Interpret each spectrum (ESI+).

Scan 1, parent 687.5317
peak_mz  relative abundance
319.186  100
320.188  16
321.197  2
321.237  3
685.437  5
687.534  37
Ranked ion formulas (unconfirmed): C39H76O7P+ (score 0.36, explains 89%). RT = 715 s

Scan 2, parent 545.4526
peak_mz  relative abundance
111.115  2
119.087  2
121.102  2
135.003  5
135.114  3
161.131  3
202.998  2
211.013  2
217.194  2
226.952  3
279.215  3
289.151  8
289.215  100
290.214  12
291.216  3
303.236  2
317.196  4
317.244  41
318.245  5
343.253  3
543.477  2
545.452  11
Ranked ion formulas (unconfirmed): C30H61N2O6+ (score 0.15, explains 73%). RT = 605 s

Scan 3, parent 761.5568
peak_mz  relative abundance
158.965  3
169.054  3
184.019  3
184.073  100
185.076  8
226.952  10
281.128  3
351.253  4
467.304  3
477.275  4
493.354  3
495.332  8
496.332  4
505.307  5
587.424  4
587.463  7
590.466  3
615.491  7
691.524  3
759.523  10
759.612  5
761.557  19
Likely formula C44H79N2O7P ([M+H-H2O]+, ion C44H78N2O6P+). RT = 566 s.
Peak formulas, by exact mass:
- m/z 761.557 C44H78N2O6P+ precursor
- m/z 587.463 C37H64O3P+
- m/z 505.307 C29H46O5P+
- m/z 495.332 C27H48N2O4P+
- m/z 477.275 C27H42O5P+
- m/z 184.073 C5H15NO4P+

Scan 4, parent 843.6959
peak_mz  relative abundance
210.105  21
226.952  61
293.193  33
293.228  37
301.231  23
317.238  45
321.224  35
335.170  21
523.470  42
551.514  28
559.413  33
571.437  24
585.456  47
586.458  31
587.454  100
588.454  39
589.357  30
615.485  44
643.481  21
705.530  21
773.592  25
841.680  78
Ion formula probably C51H96NaO7+. The call may need more than this one scan. RT = 664 s

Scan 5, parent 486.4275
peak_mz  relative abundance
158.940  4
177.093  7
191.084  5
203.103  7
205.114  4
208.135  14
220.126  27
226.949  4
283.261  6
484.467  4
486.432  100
Ranked ion formulas (unconfirmed): C32H56NO2+ (score 0.60, explains 43%). Top candidate: [M+H]+ of C32H55NO2. If C32H56NO2+: peaks explained: 208.135 C12H18NO2+, 177.093 C11H13O2+. RT = 602 s

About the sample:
Source given for the study: animalia
Instrument: maXis
Preparation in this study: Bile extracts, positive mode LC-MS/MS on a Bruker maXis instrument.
Method: positive mode LC-MS/MS, maXis
Material: bile
Project: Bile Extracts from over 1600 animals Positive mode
